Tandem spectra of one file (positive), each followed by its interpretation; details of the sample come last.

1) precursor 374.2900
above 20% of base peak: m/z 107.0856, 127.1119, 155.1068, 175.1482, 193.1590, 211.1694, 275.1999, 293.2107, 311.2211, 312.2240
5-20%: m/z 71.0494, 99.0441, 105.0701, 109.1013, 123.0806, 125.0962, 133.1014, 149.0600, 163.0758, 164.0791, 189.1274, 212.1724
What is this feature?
Tentative composition C20H40NO5+. A better scan would help confirm this. Eluted at 162 s.

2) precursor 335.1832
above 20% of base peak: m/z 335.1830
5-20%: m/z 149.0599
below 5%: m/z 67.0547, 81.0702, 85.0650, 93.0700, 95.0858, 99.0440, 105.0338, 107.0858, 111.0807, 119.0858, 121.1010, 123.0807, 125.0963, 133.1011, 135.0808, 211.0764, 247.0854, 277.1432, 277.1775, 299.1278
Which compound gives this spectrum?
Tentative composition C17H28NaO5+. Eluted at 167 s.
Candidates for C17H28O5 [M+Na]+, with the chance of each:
- Arteether, CCOC1OC2OC3(C)CCC4C(C)CCC(C1C)C24OO3 (35%)
- something else (65%)

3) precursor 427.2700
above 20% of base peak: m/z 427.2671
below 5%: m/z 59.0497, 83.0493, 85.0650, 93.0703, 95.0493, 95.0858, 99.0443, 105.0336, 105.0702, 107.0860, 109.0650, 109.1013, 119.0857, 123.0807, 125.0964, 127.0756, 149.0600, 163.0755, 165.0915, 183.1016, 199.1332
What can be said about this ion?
Tentative formulas, best first: C23H39O7+ (score 0.80, explains 100%). By mass alone: 125.0964 C8H13O+, 99.0443 C5H7O2+, 59.0497 C3H7O+. Eluted at 168 s.

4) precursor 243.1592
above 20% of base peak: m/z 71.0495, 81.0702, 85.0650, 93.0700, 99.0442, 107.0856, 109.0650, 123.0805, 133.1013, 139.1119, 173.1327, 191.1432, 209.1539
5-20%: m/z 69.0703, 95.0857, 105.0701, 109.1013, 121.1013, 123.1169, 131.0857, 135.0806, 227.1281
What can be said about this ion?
Ion C13H23O4+, likely [M+H]+ of C13H22O4; structure open. Eluted at 165 s.

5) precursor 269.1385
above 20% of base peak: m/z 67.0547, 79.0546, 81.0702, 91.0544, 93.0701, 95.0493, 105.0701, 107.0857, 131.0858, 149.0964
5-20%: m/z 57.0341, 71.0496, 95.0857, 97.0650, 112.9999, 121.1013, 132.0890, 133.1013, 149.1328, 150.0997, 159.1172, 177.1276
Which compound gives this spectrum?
Ion C14H21O5+, likely [M+H]+ of C14H20O5; structure open. Eluted at 168 s.

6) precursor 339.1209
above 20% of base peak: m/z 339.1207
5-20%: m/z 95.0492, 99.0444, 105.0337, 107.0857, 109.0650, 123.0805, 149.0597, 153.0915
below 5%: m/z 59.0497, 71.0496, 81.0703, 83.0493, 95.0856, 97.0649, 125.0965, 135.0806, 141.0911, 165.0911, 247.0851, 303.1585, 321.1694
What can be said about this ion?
By mass alone: 109.0650 C7H9O+, 107.0857 C8H11+, 99.0444 C5H7O2+. Eluted at 168 s.

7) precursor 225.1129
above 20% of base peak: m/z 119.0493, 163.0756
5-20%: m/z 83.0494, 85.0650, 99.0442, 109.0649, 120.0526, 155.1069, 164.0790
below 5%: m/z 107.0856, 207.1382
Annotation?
[M+H]+ of C12H16O4; a weak lead is 2-(2-hydroxyethoxy)ethyl 4-methylbenzoate, Cc1ccc(C(=O)OCCOCCO)cc1 or something close to it. Eluted at 166 s.
Candidates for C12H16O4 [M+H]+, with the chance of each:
- 2-(2-hydroxyethoxy)ethyl 4-methylbenzoate, Cc1ccc(C(=O)OCCOCCO)cc1 (27%)
- something else (73%)

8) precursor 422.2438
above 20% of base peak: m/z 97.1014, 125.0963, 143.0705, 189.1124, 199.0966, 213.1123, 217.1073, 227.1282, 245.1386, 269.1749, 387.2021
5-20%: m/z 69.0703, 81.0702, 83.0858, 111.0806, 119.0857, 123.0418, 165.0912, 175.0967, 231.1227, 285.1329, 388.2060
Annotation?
By mass alone: 143.0705 C7H11O3+, 125.0963 C8H13O+, 97.1014 C7H13+. Eluted at 168 s.

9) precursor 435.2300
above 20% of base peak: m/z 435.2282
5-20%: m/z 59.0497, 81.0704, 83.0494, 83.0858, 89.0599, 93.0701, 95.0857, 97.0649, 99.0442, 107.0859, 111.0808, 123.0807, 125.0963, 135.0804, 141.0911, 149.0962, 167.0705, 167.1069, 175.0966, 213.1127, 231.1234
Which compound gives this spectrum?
Tentative composition C26H36KO3+. Another ion of the same compound would help confirm this. Eluted at 164 s.

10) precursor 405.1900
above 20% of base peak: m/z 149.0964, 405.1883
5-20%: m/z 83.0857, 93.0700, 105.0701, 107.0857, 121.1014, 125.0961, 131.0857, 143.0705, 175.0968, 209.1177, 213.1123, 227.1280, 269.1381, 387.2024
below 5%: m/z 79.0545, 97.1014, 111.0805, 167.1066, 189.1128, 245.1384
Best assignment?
Tentative formulas, best first: C22H29O7+ (score 0.36, explains 95%). By mass alone: 149.0964 C10H13O+, 131.0857 C10H11+, 105.0701 C8H9+. Eluted at 167 s.

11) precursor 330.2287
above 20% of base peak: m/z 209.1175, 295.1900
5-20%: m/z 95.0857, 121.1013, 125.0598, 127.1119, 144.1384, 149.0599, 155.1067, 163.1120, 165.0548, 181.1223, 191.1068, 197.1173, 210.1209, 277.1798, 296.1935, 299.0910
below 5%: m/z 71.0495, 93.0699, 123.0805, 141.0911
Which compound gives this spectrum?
Ion C17H32NO5+, likely [M+NH4]+ of C17H28O5; structure open. Some main peaks are unassigned, so the spectrum may be mixed. Eluted at 167 s.

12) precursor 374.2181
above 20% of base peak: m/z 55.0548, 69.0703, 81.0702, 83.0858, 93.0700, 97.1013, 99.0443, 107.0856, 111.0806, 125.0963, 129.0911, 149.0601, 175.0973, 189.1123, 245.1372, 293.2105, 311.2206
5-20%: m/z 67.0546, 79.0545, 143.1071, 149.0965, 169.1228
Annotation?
Tentative composition C18H32NO7+. Eluted at 169 s.

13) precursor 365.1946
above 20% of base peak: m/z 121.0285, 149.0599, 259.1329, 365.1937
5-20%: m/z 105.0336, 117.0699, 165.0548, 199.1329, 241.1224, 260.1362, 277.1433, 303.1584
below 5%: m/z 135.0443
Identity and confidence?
Tentative composition C20H29O6+. A better scan would help confirm this. Eluted at 167 s.

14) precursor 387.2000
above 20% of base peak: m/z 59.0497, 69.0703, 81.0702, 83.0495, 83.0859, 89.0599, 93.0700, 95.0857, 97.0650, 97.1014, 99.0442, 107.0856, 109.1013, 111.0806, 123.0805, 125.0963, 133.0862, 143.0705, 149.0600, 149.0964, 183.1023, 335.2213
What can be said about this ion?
Tentative composition C19H31O8+. A better scan would help confirm this. Eluted at 169 s.

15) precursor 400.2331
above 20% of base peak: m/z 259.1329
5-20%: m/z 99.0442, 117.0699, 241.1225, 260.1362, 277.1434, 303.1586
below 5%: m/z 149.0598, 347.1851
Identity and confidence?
Ion C20H34NO7+, likely [M+NH4]+ of C20H30O7; structure open. Some main peaks are unassigned, so the spectrum may be mixed. Eluted at 168 s.

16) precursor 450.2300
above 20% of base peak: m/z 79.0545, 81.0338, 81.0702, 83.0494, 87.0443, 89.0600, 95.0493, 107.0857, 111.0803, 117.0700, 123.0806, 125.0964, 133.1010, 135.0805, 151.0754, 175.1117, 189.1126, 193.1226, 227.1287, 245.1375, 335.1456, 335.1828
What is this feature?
Tentative formulas, best first: C24H36NO5S+ (score 0.37, explains 100%). By mass alone: 117.0700 C9H9+, 89.0600 C4H9O2+, 81.0338 C5H5O+. Commonly read as 89.0600 (polyethylene glycol unit), though other structures fit. Eluted at 162 s.

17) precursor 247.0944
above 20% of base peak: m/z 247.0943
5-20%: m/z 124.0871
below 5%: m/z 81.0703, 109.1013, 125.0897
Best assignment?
Tentative composition C12H16NaO4+. A better scan would help confirm this. Eluted at 165 s.

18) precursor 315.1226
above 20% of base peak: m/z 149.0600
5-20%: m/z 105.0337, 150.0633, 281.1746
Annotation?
Likely Diethylene glycol dibenzoate, O=C(OCCOCCOC(=O)c1ccccc1)c1ccccc1 (C18H18O5, [M+H]+). Eluted at 166 s.
Candidates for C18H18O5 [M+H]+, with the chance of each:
- Diethylene glycol dibenzoate, O=C(OCCOCCOC(=O)c1ccccc1)c1ccccc1 (83%)
- something else (17%)

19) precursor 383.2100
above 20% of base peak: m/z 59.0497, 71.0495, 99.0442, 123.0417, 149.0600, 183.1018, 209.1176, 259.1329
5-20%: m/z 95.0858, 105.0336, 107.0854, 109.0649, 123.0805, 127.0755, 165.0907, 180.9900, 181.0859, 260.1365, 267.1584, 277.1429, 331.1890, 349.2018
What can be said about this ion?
By mass alone: 99.0442 C5H7O2+, 71.0495 C4H7O+, 59.0497 C3H7O+. Eluted at 169 s.

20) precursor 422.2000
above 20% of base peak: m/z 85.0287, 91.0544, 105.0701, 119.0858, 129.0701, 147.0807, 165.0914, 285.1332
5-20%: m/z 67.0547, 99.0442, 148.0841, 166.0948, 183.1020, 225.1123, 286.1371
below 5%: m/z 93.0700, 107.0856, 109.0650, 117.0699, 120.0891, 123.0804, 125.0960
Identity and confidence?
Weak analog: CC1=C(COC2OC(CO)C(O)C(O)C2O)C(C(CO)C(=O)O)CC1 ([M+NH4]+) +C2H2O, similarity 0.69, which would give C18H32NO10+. By mass alone: 119.0858 C9H11+, 105.0701 C8H9+, 85.0287 C4H5O2+. Eluted at 162 s.

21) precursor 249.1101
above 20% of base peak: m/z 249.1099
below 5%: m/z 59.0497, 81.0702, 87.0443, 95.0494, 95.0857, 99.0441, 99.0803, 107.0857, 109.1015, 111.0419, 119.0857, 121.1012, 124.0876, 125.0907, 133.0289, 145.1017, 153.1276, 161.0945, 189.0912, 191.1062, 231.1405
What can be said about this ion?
Ion C12H18NaO4+, likely [M+Na]+ of C12H18O4; structure open. Eluted at 163 s.

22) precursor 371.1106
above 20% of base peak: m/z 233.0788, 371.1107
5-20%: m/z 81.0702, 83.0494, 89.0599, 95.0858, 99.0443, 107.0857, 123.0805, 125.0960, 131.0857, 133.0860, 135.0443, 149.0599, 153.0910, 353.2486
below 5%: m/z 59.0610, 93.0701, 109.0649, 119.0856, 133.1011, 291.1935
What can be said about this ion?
Tentative composition C18H20NaO7+. Eluted at 168 s.

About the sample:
Species: Homo sapiens
MS platform: Q Exactive
Material: feces
Method: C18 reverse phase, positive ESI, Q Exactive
Time: day 6
Extract: ethanol-water (9:1)
